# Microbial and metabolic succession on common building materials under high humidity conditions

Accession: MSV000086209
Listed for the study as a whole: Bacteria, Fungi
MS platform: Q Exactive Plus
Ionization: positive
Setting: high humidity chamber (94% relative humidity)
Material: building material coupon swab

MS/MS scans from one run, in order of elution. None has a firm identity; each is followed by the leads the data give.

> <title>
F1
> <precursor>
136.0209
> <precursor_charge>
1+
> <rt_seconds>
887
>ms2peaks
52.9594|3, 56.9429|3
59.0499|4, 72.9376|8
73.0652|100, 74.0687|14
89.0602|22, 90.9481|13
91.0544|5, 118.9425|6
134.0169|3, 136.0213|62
Unassigned.

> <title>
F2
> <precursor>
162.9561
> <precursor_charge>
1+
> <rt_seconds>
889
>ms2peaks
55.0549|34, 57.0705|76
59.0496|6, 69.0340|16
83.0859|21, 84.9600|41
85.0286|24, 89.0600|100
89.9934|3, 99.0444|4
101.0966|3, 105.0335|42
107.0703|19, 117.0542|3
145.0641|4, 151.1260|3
No annotation.

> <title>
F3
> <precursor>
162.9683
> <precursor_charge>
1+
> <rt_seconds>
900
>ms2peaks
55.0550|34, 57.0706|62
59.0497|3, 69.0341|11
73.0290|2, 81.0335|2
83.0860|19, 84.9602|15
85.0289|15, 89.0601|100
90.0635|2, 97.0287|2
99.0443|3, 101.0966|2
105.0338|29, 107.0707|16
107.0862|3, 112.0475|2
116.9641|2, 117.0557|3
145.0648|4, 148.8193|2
Not annotated.
